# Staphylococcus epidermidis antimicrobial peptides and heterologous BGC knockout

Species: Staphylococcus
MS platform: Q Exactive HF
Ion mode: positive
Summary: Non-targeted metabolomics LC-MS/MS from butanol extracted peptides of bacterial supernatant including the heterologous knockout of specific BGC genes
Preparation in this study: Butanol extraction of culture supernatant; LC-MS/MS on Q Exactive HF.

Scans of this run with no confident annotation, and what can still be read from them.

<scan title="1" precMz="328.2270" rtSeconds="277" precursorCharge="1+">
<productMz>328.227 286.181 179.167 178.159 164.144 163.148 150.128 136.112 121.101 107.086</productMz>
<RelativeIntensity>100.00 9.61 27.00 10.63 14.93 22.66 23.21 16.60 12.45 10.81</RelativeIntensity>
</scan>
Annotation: Ion C21H30NO2+, likely [M+H]+ of C21H29NO2; structure open. Confidence 0.87.
Peak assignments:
m/z 107.086 C8H11+
m/z 121.101 C9H13+
m/z 136.112 C9H14N+
m/z 150.128 C10H16N+
m/z 163.148 C12H19+
m/z 164.144 C11H18N+
m/z 178.159 C12H20N+
m/z 286.181 C18H24NO2+ (C3H6 lost)
m/z 328.227 precursor

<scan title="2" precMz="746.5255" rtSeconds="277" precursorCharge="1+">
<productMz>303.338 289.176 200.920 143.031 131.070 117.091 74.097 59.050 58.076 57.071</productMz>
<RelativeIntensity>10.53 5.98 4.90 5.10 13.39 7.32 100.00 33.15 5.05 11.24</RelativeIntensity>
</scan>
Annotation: Ion formula probably C36H76NO14+. Confidence 0.62.
Peak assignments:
m/z 57.071 C4H9+
m/z 59.050 C3H7O+
m/z 117.091 C6H13O2+
m/z 131.070 C6H11O3+

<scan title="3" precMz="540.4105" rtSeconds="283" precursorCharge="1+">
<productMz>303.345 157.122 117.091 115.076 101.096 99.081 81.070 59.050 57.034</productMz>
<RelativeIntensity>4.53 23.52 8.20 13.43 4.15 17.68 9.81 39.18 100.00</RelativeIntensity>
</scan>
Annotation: Ion C27H58NO9+, likely [M+NH4]+ of C27H54O9; structure open. Likely class: Organooxygen compounds. Confidence 0.89.
Peak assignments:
m/z 57.034 C3H5O+
m/z 59.050 C3H7O+
m/z 81.070 C6H9+
m/z 99.081 C6H11O+
m/z 101.096 C6H13O+
m/z 115.076 C6H11O2+
m/z 117.091 C6H13O2+
m/z 157.122 C9H17O2+
Structure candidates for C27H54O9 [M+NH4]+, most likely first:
C=CCOCC(C)OCC(C)OCC(C)OCC(C)OCC(C)OCC(C)OCC(C)OCC(C)O (in silico) (0.19)
C=CCOC(C)COC(C)COC(C)COC(C)COC(C)COC(C)COC(C)COC(C)CO (in silico) (0.03)
something else (0.78)

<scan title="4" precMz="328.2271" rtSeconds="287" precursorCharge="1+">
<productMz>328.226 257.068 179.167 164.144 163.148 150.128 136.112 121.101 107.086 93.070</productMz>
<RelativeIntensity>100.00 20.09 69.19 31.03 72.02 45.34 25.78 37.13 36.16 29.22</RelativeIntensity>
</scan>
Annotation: Ion C21H30NO2+, likely [M+H]+ of C21H29NO2; structure open. Likely class: Carboxylic acids and derivatives. Confidence 0.87.
Peak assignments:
m/z 93.070 C7H9+
m/z 107.086 C8H11+
m/z 121.101 C9H13+
m/z 136.112 C9H14N+
m/z 150.128 C10H16N+
m/z 163.148 C12H19+
m/z 164.144 C11H18N+
m/z 328.226 precursor

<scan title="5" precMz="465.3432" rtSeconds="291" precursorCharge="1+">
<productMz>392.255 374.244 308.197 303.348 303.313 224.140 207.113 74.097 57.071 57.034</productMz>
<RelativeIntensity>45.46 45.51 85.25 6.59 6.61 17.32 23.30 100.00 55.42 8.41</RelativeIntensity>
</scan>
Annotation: Low-mass fragments fit 74.097 C4H12N+, 57.034 C3H5O+. Formula: undetermined. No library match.

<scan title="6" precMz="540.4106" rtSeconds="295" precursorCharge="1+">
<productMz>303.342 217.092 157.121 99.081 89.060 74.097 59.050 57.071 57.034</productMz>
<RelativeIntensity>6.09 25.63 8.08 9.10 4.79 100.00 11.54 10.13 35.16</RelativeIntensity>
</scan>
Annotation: The ion is C27H58NO9+. This scan alone may not settle the call. Confidence 0.93.
Peak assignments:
m/z 57.034 C3H5O+
m/z 57.071 C4H9+
m/z 59.050 C3H7O+
m/z 89.060 C4H9O2+
m/z 99.081 C6H11O+

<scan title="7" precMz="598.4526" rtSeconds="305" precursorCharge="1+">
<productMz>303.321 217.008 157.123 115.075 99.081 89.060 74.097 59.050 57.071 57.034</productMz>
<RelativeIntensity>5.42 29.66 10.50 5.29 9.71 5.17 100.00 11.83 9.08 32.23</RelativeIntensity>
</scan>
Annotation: Low-mass fragments fit 157.123 C9H17O2+, 115.075 C6H11O2+, 99.081 C6H11O+, 89.060 C4H9O2+, 74.097 C4H12N+. Formula: undetermined. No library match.

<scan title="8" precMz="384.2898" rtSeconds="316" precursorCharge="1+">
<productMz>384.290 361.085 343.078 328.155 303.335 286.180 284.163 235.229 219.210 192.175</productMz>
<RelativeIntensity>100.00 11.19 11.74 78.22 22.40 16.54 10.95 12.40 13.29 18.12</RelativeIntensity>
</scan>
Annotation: Ion formula probably C25H38NO2+.

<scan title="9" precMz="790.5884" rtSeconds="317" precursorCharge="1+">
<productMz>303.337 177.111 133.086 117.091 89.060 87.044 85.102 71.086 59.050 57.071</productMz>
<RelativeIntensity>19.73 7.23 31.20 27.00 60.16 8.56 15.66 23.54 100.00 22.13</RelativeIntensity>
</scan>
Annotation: Ion C39H84NO14+, likely [M+NH4]+ of C39H80O14; structure open. Confidence 0.75.
Peak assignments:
m/z 57.071 C4H9+
m/z 59.050 C3H7O+
m/z 71.086 C5H11+
m/z 85.102 C6H13+
m/z 87.044 C4H7O2+
m/z 89.060 C4H9O2+
m/z 117.091 C6H13O2+
m/z 133.086 C6H13O3+
Structure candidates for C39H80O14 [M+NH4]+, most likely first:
CCCCCCCCCCOCC(C)OCC(C)OCC(C)OCCOCCOCCOCCOCCOCCOCCOCCOCCOCCO (in silico) (0.15)
CCCCCCCCCCCCCOCCOCCOCCOCCOCCOCCOCCOCCOCCOCCOCCOCCOCCO (0.03)
something else (0.82)

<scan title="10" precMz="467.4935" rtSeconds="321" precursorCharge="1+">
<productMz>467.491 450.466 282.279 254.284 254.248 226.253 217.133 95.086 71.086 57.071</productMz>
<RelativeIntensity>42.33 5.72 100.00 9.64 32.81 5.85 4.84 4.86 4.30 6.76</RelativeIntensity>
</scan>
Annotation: The ion is C30H63N2O+.

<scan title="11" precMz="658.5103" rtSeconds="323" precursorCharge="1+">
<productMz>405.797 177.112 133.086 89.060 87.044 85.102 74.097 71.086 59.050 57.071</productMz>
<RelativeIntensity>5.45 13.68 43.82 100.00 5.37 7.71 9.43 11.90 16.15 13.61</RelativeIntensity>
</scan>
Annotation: Ion C33H72NO11+, likely [M+NH4]+ of C33H68O11; structure open. Likely class: Organooxygen compounds. Confidence 0.74.
Peak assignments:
m/z 57.071 C4H9+
m/z 59.050 C3H7O+
m/z 71.086 C5H11+
m/z 85.102 C6H13+
m/z 87.044 C4H7O2+
m/z 89.060 C4H9O2+
m/z 133.086 C6H13O3+
m/z 177.112 C8H17O4+
Structure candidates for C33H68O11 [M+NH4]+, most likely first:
C13-Alcohol-10-ethoxylate, CCCCCCCCCCCCCOCCOCCOCCOCCOCCOCCOCCOCCOCCOCCO (0.22)
CCCCCCCCCCCC(C)OCCOCCOCCOCCOCCOCCOCCOCCOCCOCCO (0.20)
CC(C)CCCCCCCCCCOCCOCCOCCOCCOCCOCCOCCOCCOCCOCCO (0.05)
something else (0.53)

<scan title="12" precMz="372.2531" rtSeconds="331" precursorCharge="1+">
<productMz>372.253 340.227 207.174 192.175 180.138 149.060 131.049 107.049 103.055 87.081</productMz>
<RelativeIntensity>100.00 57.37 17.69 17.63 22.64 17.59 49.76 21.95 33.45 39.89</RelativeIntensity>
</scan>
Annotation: Ion C23H34NO3+, likely [M+H]+ of C23H33NO3; structure open. Likely class: Carboxylic acids and derivatives. Confidence 0.87.
Peak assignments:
m/z 87.081 C5H11O+
m/z 103.055 C8H7+
m/z 107.049 C7H7O+
m/z 131.049 C9H7O+
m/z 149.060 C9H9O2+
m/z 180.138 C11H18NO+
m/z 192.175 C13H22N+
m/z 207.174 C14H23O+
m/z 372.253 precursor

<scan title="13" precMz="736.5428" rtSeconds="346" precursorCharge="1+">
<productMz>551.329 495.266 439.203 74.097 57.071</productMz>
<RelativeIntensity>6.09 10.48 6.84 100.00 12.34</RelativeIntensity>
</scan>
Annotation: Low-mass fragments fit 74.097 C4H12N+. Ranked ion formulas (unconfirmed): C46H75NO4P+ 0.18. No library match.

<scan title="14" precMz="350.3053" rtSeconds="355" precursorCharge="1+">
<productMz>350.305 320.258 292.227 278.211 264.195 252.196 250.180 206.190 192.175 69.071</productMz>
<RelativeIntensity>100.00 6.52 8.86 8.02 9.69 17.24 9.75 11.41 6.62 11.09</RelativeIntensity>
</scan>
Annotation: Ion C22H40NO2+, likely [M+H]+ of C22H39NO2; structure open. Confidence 0.84.
Peak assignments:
m/z 69.071 C5H9+
m/z 192.175 C13H22N+
m/z 206.190 C14H24N+
m/z 250.180 C15H24NO2+
m/z 252.196 C15H26NO2+ (C7H14 lost)
m/z 292.227 C18H30NO2+ (C4H10 lost)
m/z 320.258 C20H34NO2+ (C2H6 lost)
m/z 350.305 precursor

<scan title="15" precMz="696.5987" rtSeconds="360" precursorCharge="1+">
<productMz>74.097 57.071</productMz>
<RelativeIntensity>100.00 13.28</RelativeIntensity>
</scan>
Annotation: Low-mass fragments fit 74.097 C4H12N+, 57.071 C4H9+. Formula: undetermined. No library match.

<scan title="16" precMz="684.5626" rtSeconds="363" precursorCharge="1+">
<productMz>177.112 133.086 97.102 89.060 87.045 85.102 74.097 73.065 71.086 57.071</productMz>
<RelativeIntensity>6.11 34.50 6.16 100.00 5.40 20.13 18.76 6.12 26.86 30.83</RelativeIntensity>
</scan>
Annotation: [M+NH4]+ of C36H74O10; a weak lead is CCCCCCCCCCCCCCCCCCOCCOCCOCCOCCOCCOCCOCCOCCOCCO or something close to it. Likely class: Organooxygen compounds. Confidence 0.54.
Peak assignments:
m/z 57.071 C4H9+
m/z 71.086 C5H11+
m/z 73.065 C4H9O+
m/z 85.102 C6H13+
m/z 87.045 C4H7O2+
m/z 97.102 C7H13+
Structure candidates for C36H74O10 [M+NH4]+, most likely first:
CCCCCCCCCCCCCCCCCCOCCOCCOCCOCCOCCOCCOCCOCCOCCO (0.54)
something else (0.46)

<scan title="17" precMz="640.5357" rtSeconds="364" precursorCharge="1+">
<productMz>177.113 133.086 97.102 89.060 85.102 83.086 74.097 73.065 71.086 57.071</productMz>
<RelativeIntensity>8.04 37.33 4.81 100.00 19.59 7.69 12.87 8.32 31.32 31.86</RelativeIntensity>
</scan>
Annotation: [M+NH4]+ of C34H70O9; a weak lead is CCCCCCCCCCCCCCCCCCOCCOCCOCCOCCOCCOCCOCCOCCO or something close to it. Likely class: Organooxygen compounds. Confidence 0.62.
Peak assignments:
m/z 57.071 C4H9+
m/z 71.086 C5H11+
m/z 73.065 C4H9O+
m/z 83.086 C6H11+
m/z 85.102 C6H13+
m/z 97.102 C7H13+
Structure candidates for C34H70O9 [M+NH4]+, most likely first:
CCCCCCCCCCCCCCCCCCOCCOCCOCCOCCOCCOCCOCCOCCO (0.62)
something else (0.38)

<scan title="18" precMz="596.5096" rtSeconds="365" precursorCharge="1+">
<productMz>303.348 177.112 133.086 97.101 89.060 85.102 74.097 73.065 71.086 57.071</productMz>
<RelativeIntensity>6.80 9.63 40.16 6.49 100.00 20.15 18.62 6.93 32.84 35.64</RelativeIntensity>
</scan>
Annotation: Ion C32H70NO8+, likely [M+NH4]+ of C32H66O8; structure open. Confidence 0.85.
Peak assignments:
m/z 57.071 C4H9+
m/z 71.086 C5H11+
m/z 73.065 C4H9O+
m/z 85.102 C6H13+
m/z 97.101 C7H13+
Structure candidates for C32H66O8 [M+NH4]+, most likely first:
CCCCCCCCCCCCCCCCCCOCCOCCOCCOCCOCCOCCOCCO (0.49)
something else (0.51)

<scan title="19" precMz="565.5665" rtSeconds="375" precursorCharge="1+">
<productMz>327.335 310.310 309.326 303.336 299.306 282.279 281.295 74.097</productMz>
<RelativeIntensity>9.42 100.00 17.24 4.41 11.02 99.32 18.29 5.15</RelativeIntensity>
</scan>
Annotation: The ion is C36H73N2O2+. Likely class: Fatty Acyls. Confidence 1.00.
Peak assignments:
m/z 74.097 C4H12N+
m/z 281.295 C18H37N2+
m/z 282.279 C18H36NO+
m/z 299.306 C18H39N2O+
m/z 309.326 C20H41N2+

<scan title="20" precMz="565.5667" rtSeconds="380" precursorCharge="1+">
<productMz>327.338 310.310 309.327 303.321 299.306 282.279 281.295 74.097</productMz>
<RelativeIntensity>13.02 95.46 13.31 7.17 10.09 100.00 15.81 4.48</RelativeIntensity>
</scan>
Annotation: [M+H]+ of C36H72N2O2; probably N-[2-(hexadecanoylamino)ethyl]octadecanamide, CCCCCCCCCCCCCCCCCC(=O)NCCNC(=O)CCCCCCCCCCCCCCC or a near isomer. Confidence 0.73.
Peak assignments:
m/z 74.097 C4H12N+
m/z 281.295 C18H37N2+
m/z 282.279 C18H36NO+
m/z 299.306 C18H39N2O+
m/z 309.327 C20H41N2+
m/z 310.310 C20H40NO+
m/z 327.338 C20H43N2O+
Structure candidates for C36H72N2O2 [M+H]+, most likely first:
N-[2-(hexadecanoylamino)ethyl]octadecanamide, CCCCCCCCCCCCCCCCCC(=O)NCCNC(=O)CCCCCCCCCCCCCCC (0.73)
something else (0.27)

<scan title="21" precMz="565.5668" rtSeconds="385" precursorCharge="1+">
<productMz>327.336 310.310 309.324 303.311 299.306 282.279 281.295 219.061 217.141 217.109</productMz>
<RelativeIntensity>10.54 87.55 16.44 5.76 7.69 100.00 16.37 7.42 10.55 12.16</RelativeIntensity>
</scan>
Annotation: [M+H]+ of C36H72N2O2; probably N-[2-(hexadecanoylamino)ethyl]octadecanamide, CCCCCCCCCCCCCCCCCC(=O)NCCNC(=O)CCCCCCCCCCCCCCC or a near isomer.

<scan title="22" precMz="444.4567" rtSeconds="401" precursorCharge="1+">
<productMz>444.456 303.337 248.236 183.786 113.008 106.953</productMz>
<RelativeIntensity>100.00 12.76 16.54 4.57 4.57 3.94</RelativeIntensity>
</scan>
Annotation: Ion formula probably C31H58N+. This scan alone may not settle the call.

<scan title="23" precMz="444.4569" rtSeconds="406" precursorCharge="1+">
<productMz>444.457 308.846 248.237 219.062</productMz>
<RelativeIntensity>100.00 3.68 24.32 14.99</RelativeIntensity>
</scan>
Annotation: Ion formula probably C31H58N+.

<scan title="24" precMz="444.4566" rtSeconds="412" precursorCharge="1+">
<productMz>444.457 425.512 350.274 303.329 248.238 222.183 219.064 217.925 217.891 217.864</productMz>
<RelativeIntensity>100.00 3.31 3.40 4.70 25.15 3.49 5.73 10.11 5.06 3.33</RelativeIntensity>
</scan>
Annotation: Ion formula probably C31H58N+.

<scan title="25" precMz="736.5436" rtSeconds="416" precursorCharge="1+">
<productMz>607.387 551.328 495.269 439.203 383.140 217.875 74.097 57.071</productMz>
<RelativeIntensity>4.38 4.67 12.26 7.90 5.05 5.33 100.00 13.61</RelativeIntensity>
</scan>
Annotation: Low-mass fragments fit 74.097 C4H12N+, 57.071 C4H9+. Formula: undetermined. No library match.

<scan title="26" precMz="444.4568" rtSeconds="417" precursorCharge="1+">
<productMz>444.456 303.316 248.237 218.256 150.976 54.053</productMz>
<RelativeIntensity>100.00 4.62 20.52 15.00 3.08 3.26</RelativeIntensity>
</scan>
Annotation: The ion is C31H58N+.

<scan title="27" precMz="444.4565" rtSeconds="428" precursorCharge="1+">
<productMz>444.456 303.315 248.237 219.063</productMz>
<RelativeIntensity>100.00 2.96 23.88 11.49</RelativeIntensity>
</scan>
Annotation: The ion is C31H58N+.

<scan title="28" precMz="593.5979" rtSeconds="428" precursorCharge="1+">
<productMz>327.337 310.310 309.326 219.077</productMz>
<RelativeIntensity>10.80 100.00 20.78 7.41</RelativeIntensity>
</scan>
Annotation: The ion is C38H77N2O2+.

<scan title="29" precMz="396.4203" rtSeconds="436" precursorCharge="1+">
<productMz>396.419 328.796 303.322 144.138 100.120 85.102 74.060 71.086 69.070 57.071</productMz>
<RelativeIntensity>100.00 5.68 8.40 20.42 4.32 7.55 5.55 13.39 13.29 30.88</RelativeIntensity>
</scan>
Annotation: Low-mass fragments fit 85.102 C6H13+, 74.060 C3H8NO+, 71.086 C5H11+, 69.070 C5H9+. Formula: undetermined. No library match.

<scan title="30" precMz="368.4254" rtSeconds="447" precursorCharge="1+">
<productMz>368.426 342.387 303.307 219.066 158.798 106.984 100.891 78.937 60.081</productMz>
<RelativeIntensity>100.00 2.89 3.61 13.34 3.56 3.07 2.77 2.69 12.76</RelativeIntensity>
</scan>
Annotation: Ion formula probably C25H54N+. This scan alone may not settle the call.

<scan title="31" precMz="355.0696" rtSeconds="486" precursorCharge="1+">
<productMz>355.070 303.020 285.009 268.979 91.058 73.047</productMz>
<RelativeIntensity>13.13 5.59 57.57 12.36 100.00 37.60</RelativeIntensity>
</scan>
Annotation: Reads as siloxane background ion. Confidence 0.95.

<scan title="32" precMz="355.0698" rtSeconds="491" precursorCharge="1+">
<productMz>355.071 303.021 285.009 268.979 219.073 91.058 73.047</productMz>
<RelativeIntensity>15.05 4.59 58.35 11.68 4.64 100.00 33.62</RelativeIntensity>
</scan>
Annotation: Reads as siloxane background ion. Confidence 0.95.

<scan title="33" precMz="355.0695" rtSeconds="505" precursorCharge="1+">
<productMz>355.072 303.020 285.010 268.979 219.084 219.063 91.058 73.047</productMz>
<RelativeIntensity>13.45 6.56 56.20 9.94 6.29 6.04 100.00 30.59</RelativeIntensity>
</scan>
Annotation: Reads as siloxane background ion. Confidence 0.95.

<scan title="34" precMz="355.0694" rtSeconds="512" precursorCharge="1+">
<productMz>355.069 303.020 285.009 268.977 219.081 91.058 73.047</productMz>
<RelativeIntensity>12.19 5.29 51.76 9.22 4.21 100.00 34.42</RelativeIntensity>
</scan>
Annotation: Reads as siloxane background ion. Confidence 0.95.
